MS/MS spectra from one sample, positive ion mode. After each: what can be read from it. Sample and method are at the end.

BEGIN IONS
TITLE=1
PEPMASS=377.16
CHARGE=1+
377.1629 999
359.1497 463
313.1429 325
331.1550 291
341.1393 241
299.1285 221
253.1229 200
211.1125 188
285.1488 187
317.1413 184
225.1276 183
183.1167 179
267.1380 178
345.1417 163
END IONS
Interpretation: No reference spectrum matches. Formula: undetermined. Retention time: 311 s.

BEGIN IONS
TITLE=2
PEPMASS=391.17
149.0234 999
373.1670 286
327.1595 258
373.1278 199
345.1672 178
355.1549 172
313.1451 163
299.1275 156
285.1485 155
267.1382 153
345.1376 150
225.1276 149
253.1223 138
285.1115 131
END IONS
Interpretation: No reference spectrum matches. Formula: undetermined. Retention time: 326 s.

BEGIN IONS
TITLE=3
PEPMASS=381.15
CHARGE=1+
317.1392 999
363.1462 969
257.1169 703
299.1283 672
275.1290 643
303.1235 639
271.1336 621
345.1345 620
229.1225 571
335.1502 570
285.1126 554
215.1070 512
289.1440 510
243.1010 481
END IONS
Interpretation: Reads as calcium adduct ion (CaC14H31NO6S+). Confidence 0.60. Retention time: 313 s.

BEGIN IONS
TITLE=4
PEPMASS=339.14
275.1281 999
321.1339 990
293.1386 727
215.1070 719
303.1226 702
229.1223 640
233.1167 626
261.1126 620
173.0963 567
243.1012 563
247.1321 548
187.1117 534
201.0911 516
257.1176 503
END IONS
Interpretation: Reads as calcium adduct ion (CaC17H28O2Cl+). Confidence 0.53. Retention time: 309 s.

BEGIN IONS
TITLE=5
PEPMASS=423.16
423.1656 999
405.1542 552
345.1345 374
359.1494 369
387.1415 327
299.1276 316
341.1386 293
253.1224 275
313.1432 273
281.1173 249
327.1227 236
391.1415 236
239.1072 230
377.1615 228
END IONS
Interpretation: Reads as calcium adduct ion (CaC16H33NO7S+). Confidence 0.82. Retention time: 312 s.

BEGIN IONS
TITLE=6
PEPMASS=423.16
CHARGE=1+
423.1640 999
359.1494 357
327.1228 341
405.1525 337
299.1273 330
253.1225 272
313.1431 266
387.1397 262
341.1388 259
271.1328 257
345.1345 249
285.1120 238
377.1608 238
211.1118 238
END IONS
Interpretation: Reads as metal adduct ion. Confidence 0.60. Retention time: 324 s.

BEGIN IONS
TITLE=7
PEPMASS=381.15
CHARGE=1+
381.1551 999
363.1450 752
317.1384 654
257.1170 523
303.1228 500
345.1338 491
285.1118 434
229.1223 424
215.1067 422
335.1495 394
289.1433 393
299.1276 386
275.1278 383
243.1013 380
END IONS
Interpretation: Reads as calcium adduct ion (CaC14H31NO6S+). Confidence 0.60. Retention time: 325 s.

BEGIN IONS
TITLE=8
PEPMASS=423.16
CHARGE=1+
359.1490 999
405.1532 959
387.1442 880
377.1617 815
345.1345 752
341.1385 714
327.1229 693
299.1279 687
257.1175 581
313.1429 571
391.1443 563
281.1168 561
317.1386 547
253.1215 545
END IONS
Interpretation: Reads as calcium adduct ion (CaC16H33NO7S+). A better scan would help confirm this. Confidence 0.80. Retention time: 318 s.

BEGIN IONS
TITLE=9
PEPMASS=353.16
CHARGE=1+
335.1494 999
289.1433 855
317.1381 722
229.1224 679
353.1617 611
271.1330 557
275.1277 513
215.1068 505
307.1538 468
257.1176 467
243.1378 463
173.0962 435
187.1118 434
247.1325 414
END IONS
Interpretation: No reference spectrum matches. Formula: undetermined. Retention time: 327 s.

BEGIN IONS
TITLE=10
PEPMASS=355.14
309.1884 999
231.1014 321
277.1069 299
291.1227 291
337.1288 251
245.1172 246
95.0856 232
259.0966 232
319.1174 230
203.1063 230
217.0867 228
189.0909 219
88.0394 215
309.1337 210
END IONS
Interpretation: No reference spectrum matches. Formula: undetermined. Small ions: 95.0856 C7H11+, 88.0394 C3H6NO2+. Retention time: 315 s.

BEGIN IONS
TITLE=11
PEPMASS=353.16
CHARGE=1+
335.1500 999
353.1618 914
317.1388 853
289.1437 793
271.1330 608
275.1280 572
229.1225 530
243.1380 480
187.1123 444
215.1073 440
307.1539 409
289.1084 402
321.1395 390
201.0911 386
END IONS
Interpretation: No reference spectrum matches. Formula: undetermined. Retention time: 308 s.

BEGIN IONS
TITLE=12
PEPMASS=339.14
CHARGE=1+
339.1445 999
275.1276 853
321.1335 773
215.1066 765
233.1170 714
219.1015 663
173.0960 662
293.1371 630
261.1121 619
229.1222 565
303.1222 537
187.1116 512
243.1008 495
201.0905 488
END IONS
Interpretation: Reads as calcium adduct ion (CaC17H28O2Cl+). Confidence 0.53. Retention time: 326 s.

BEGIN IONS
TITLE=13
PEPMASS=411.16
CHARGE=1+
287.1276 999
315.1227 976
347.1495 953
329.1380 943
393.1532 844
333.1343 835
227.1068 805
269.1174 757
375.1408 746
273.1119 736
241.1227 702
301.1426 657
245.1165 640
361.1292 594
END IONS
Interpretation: Reads as calcium adduct ion (CaC15H33NO7S+). Confidence 0.65. Retention time: 322 s.

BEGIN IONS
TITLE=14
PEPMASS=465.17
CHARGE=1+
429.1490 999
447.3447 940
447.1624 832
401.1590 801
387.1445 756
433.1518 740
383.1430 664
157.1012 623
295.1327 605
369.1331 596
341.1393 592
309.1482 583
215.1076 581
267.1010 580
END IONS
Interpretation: Reads as calcium adduct ion (CaC18H35NO8S+). Confidence 0.51. Retention time: 318 s.

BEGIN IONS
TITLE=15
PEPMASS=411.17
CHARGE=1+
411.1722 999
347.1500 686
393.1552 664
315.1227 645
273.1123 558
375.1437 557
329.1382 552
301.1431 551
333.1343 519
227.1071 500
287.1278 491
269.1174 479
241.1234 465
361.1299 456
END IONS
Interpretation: Reads as calcium adduct ion (CaC16H34NO6Cl+). A better scan would help confirm this. Confidence 0.72. Retention time: 307 s.

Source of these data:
Source given for the study: environmental samples
Instrument: Q Exactive
Preparation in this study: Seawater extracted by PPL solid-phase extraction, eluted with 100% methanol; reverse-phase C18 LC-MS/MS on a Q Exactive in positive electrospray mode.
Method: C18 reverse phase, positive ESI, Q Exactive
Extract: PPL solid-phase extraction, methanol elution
Material: seawater dissolved organic matter
Latitude and longitude as deposited: 34.85 N, 121.60 W
Project: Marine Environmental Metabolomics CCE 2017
